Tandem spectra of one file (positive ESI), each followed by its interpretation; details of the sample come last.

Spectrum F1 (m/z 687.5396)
184.073; 687 (C5H15NO4P+)
413.265; 438
478.388; 224
645.327; 27
687.544; 999 (precursor)
Call: Ion formula probably C38H76N2O6P+. A better scan would help confirm this. RT 5.1 min.

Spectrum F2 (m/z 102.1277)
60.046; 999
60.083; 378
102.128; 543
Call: Ion formula probably C6H16N+. A better scan would help confirm this. Some main peaks are unassigned, so the spectrum may be mixed. RT 3.8 min.

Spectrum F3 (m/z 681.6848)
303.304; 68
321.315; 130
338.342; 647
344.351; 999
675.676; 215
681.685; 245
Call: Candidate ion formulas, none certain: C43H89N2O3+ (80% of fragment height). The first would be C43H88N2O3 as [M+H]+. Assuming C43H89N2O3+: assigned ions: 344.351 C21H46NO2+, 338.342 C22H44NO+, 321.315 C22H41O+, 303.304 C22H39+. RT 4.5 min.

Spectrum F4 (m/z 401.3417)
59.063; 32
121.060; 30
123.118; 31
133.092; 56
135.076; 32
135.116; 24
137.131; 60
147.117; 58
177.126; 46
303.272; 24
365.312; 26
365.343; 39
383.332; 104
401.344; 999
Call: Likely formula C27H44O2 ([M+H]+, ion C27H45O2+). RT 3.8 min.

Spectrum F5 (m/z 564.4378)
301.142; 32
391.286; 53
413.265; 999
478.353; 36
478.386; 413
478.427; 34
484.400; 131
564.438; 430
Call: Candidate ion formulas, none certain: C30H63NO6P+ (61% of fragment height). RT 4.0 min.

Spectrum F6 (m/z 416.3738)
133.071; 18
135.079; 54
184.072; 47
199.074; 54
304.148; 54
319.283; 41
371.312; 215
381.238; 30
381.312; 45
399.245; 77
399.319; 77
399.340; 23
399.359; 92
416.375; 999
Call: Ion formula probably C24H50NO4+. A better scan would help confirm this. RT 4.2 min.

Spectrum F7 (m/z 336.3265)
55.057; 73
69.072; 62
81.070; 48 (C6H9+)
123.115; 54
133.101; 62 (C10H13+)
135.116; 84 (C10H15+)
149.131; 67 (C11H17+)
212.199; 52 (C13H26NO+)
254.250; 47
261.114; 52
301.290; 134 (C22H37+ (loss of H2O + NH3))
310.310; 599 (C20H40NO+ (loss of C2H2))
319.299; 644 (C22H39O+ (loss of NH3))
336.327; 999 (precursor)
Call: Ion formula probably C22H42NO+. A better scan would help confirm this. RT 3.9 min.

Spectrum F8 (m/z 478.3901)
88.113; 999 (C5H14N+)
301.139; 54
391.285; 56 (C24H39O4+ (loss of C5H13N))
413.266; 835
478.387; 201 (precursor)
Call: Ion formula probably C29H52NO4+. A better scan would help confirm this. RT 4.0 min.

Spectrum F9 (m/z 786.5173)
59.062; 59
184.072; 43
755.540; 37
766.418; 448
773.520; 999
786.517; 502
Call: Ion formula probably C46H68N5O6+. This ion alone may not settle the call. Some main peaks are unassigned, so the spectrum may be mixed. RT 4.3 min.

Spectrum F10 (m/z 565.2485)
215.143; 40 (C15H19O+)
223.052; 204 (C11H12O3P+)
241.061; 34 (C11H14O4P+)
271.205; 54 (C19H27O+)
279.114; 122
297.125; 24
335.177; 69
397.059; 44 (C17H19O7P2+)
453.122; 186 (C21H27O7P2+)
509.185; 692 (C25H35O7P2+ (loss of C4H8))
565.247; 999 (precursor)
Call: Ion formula probably C29H43O7P2+. RT 4.8 min.

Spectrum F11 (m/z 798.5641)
184.073; 223 (C5H15NO4P+)
391.284; 133 (C24H39O4+)
514.458; 230
638.449; 396
697.524; 999
780.552; 502 (C44H79NO8P+ (loss of H2O))
798.564; 850 (precursor)
Call: Ion formula probably C44H81NO9P+. RT 5.2 min.

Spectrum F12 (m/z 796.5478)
184.073; 285 (C5H15NO4P+)
284.294; 24 (C18H38NO+)
326.341; 465 (C21H44NO+)
613.481; 69
737.473; 90 (C41H70O9P+ (loss of C3H9N))
778.539; 583 (C44H77NO8P+ (loss of H2O))
796.547; 999 (precursor)
Call: Likely formula C44H78NO9P ([M+H]+, ion C44H79NO9P+). RT 4.4 min.

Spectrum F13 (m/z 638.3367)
215.143; 52 (C15H19O+)
223.052; 100 (C11H12O3P+)
271.206; 132 (C19H27O+)
279.115; 145
335.178; 207
453.123; 225 (C21H27O7P2+)
509.184; 642 (C25H35O7P2+)
565.247; 684 (C29H43O7P2+ (loss of C4H11N))
621.309; 999 (C33H51O7P2+ (loss of NH3))
622.362; 108
622.935; 104
623.130; 90
623.319; 69
638.335; 191 (precursor)
Call: Ion formula probably C33H54NO7P2+. RT 4.9 min.
Ranked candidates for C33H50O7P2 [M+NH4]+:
0.39 CC(C)(C)c1ccc(OP2OCC3(CO2)COP(=O)(Oc2ccc(C(C)(C)C)cc2C(C)(C)C)OC3)c(C(C)(C)C)c1
0.61 other

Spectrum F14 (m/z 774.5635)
184.073; 274 (C5H15NO4P+)
219.173; 178 (C15H23O+)
756.554; 999 (C42H79NO8P+ (loss of H2O))
761.483; 394
761.582; 33
774.561; 215 (precursor)
Call: A weak lead: PC 34:2;O, C42H80NO9P, [M+H]+. RT 4.1 min.

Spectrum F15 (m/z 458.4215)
156.139; 51 (C9H18NO+)
174.148; 154 (C9H20NO2+)
284.296; 39 (C18H38NO+)
289.288; 15
325.309; 171 (C21H41O2+)
354.373; 319 (C23H48NO+)
417.376; 12
440.404; 16
441.398; 10
445.368; 82
449.265; 15
449.339; 226
458.421; 999 (precursor)
Call: Ion formula probably C27H56NO4+. RT 5.1 min.

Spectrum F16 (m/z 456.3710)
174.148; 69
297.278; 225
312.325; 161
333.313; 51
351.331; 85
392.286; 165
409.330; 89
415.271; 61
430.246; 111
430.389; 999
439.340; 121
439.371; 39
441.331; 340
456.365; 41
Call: Ion formula probably C26H50NO5+. A better scan would help confirm this. Some main peaks are unassigned, so the spectrum may be mixed. RT 4.1 min.

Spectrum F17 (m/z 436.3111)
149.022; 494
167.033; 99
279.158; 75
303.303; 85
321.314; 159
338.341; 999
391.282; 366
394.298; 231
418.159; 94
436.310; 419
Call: Ion formula probably C29H43NP+. May be an in-source fragment. Some main peaks are unassigned, so the spectrum may be mixed. RT 4.6 min.

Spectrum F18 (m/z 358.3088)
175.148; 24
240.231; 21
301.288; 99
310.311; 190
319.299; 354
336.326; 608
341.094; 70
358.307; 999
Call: Composition C22H41NNaO+; not identified further. This ion alone may not settle the call. RT 3.9 min.

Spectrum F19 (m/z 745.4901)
163.111; 38
219.174; 999 (C15H23O+)
728.463; 120 (C44H62N3O6+ (loss of NH3))
745.491; 886 (precursor)
Call: Tentatively CC(C)(C)c1cc(Cn2c(=O)n(Cc3cc(C(C)(C)C)c(O)c(C(C)(C)C)c3)c(=O)n(Cc3cc(C(C)(C)C)c(O)c(C(C)(C)C)c3)c2=O)ccc1O (C44H61N3O6, [M+NH4]+). Class: Benzene and substituted derivatives. RT 4.2 min.
Ranked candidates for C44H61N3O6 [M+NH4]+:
0.67 CC(C)(C)c1cc(Cn2c(=O)n(Cc3cc(C(C)(C)C)c(O)c(C(C)(C)C)c3)c(=O)n(Cc3cc(C(C)(C)C)c(O)c(C(C)(C)C)c3)c2=O)ccc1O
0.33 other

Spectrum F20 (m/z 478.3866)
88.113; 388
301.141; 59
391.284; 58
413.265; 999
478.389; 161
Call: Ion formula probably C29H52NO4+. A better scan would help confirm this. Some main peaks are unassigned, so the spectrum may be mixed. RT 5.1 min.

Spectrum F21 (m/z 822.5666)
184.073; 320 (C5H15NO4P+)
509.185; 28
621.310; 368
673.527; 135
722.428; 651
804.554; 859 (C46H79NO8P+ (loss of H2O))
822.564; 999 (precursor)
Call: Probably PC 38:6;O, C46H80NO9P, as [M+H]+. A better scan would help confirm this. RT 4.8 min.

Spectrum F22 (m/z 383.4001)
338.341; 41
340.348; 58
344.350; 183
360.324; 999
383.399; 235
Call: Ion formula probably C24H51N2O+. A better scan would help confirm this. Some main peaks are unassigned, so the spectrum may be mixed. RT 4.5 min.

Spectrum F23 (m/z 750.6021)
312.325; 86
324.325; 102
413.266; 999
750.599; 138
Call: Candidate ion formulas, none certain: C41H85NO8P+ (100% of fragment height); C48H80NO5+ (100% of fragment height). The first would be C41H84NO8P as [M+H]+. Assuming C41H85NO8P+: main product ions: 413.266 C19H42O7P+, 324.325 C21H42NO+, 312.325 C20H42NO+. RT 4.5 min.

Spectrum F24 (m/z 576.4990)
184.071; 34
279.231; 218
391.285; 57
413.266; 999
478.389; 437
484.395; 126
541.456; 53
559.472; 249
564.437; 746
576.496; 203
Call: Composition C36H66NO4+; not identified further. A better scan would help confirm this. Some main peaks are unassigned, so the spectrum may be mixed. RT 4.1 min.

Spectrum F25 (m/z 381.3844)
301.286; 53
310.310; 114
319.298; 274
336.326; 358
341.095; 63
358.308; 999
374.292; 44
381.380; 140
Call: Composition C24H49N2O+; not identified further. A better scan would help confirm this. Some main peaks are unassigned, so the spectrum may be mixed. RT 3.9 min.

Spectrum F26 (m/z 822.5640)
184.073; 312 (C5H15NO4P+)
613.479; 32
737.472; 39
778.536; 231 (C44H77NO8P+ (loss of C2H4O))
796.548; 387 (C44H79NO9P+ (loss of C2H2))
804.554; 999 (C46H79NO8P+ (loss of H2O))
822.563; 740 (precursor)
Call: A weak lead: PC 38:6;O, C46H80NO9P, [M+H]+. RT 4.4 min.

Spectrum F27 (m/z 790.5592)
184.073; 229 (C5H15NO4P+)
383.328; 12 (C27H43O+)
423.344; 144 (C26H47O4+)
690.470; 17 (C36H69NO9P+)
772.549; 119 (C42H79NO9P+ (loss of H2O))
790.560; 999 (precursor)
Call: Ion formula probably C42H81NO10P+. RT 3.7 min.

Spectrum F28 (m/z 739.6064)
267.268; 85 (C18H35O+)
285.276; 51 (C18H37O2+)
298.310; 185
327.327; 43 (C21H43O2+)
341.235; 115
341.303; 767 (C21H41O3+)
359.246; 78
359.313; 400 (C21H43O4+)
365.324; 93
376.340; 59
381.297; 999
413.265; 76
457.285; 184
739.597; 91 (precursor)
Call: A weak lead: MG 18:0, C21H42O4, [2M+Na]+. This ion alone may not settle the call. RT 3.8 min.

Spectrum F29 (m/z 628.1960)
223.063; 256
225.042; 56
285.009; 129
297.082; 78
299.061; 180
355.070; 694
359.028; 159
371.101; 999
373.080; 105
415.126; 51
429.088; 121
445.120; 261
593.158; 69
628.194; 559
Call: Reads as siloxane background ion. RT 4.0 min.

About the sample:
Organism or sample type: Homo sapiens
Sample metadata: material: plasma
Data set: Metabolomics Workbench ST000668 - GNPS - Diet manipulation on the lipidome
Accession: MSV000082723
